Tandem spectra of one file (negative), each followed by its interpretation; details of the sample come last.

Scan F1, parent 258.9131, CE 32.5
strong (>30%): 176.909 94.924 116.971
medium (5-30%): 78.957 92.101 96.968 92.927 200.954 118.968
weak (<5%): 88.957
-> Likely inorganic or metal-containing ion. RT 0.3 min.

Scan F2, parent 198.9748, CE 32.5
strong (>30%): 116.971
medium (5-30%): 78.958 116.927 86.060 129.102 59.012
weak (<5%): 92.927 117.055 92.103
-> Likely inorganic or metal-containing ion. RT 0.3 min.

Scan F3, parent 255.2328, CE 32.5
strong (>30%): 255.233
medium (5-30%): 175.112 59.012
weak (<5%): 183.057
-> Ion formula C16H31O2-; adduct and structure open. A better scan would help confirm this. RT 0.7 min.

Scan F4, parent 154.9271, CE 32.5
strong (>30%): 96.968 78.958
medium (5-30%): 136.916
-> Likely inorganic or metal-containing ion. RT 0.4 min.

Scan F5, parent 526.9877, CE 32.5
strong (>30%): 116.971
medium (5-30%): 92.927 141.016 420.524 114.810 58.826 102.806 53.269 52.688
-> Likely inorganic or metal-containing ion. RT 0.4 min.

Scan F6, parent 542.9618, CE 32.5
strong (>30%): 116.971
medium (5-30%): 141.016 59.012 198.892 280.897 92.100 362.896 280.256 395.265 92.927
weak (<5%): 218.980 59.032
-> Likely inorganic or metal-containing ion. RT 0.3 min.

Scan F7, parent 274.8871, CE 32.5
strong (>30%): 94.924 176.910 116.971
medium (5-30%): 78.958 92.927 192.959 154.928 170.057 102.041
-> Likely inorganic or metal-containing ion. RT 0.4 min.

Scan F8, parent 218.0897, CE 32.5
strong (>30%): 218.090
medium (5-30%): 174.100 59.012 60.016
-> Best ion formula, uncertain: C6H12N5O4-. RT 1.0 min.
Chance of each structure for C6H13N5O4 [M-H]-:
- Nitroarginine, N=C(NCCCC(N)C(=O)O)N[N+](=O)[O-] (11%)
- none of these (89%)
Peak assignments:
- 174.100 = C5H12N5O2- (loss of CO2)
- 218.090 = C6H12N5O4- precursor

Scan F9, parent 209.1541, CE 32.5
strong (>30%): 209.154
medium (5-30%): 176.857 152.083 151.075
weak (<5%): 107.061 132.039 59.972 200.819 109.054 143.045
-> Best ion formula, uncertain: C13H21O2-. RT 0.9 min.

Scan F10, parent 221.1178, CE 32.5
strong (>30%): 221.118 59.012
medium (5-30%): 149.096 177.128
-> Likely formula C13H18O3 ([M-H]-, ion C13H17O3-). RT 0.5 min.

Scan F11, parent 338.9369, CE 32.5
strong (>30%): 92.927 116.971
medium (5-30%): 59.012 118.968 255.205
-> Likely inorganic or metal-containing ion. A better scan would help confirm this. RT 0.3 min.

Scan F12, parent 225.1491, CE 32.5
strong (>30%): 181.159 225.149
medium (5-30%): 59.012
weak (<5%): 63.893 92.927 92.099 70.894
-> Best ion formula, uncertain: C13H21O3-. Possibly formed in the source. RT 0.4 min.
Peak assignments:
- 181.159 = C12H21O- (loss of CO2)
- 225.149 = C13H21O3- precursor

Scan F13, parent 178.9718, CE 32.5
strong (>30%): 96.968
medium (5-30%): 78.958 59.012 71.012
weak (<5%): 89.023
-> Likely salt cluster ion: C2H5O6PNa-. RT 0.3 min.

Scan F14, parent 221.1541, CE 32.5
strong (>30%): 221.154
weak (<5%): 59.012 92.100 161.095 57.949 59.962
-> Ion formula C14H21O2-; adduct and structure open. Possibly formed in the source. RT 1.0 min.

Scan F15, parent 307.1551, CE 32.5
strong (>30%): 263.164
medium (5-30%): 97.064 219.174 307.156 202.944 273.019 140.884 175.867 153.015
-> Best ion formula, uncertain: C17H23O5-. RT 0.6 min.
Chance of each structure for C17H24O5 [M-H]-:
- 5-hydroxylasiodiplodin, COc1cc(O)cc2c1C(=O)OC(C)CC(O)CCCCC2 (12%)
- (3R),(4S)-4-hydroxylasiodiplodin, COc1cc(O)cc2c1C(=O)OC(C)C(O)CCCCCC2 (7%)
- COc1cc(O)cc2c1C(=O)OC(C)CCCC(O)CCC2 (7%)
- (3S),(6R)-6-hydroxylasiodiplodin, COc1cc(O)cc2c1C(=O)OC(C)CCC(O)CCCC2 (3%)
- none of these (71%)
Peak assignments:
- 219.174 = C15H23O- (loss of C2O4)
- 263.164 = C16H23O3- (loss of CO2)
- 307.156 = C17H23O5- precursor

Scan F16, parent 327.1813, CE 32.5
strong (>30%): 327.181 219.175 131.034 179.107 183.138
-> Best ion formula, uncertain: C17H27O6-. RT 0.5 min.
Peak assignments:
- 131.034 = C5H7O4-
- 179.107 = C11H15O2-
- 183.138 = C11H19O2-
- 219.175 = C15H23O-
- 327.181 = C17H27O6- precursor

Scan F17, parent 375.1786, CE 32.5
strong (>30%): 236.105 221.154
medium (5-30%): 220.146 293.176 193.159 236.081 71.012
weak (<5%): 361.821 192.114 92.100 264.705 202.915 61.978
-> Formula: undetermined. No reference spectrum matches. RT 1.0 min.

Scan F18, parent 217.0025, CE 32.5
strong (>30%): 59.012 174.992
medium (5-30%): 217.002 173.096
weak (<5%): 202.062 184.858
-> Precursor loses C2H2O to 174.992. Formula: undetermined. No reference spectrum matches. RT 0.9 min.

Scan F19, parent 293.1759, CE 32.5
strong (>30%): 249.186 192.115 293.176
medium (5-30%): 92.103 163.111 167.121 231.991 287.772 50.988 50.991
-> Ion formula C17H25O4-; adduct and structure open. A better scan would help confirm this. RT 0.6 min.
Peak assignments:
- 192.115 = C12H16O2-•
- 249.186 = C16H25O2- (loss of CO2)
- 293.176 = C17H25O4- precursor

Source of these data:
Organism or sample type: Homo sapiens
Mass spectrometer: Thermo Q Exactive Orbitrap
Method: lipidomics, negative mode
Extract: MeOH:MeCN:H2O (5:3:2)
Material: cultured CD34+-derived reticulocytes
Dataset: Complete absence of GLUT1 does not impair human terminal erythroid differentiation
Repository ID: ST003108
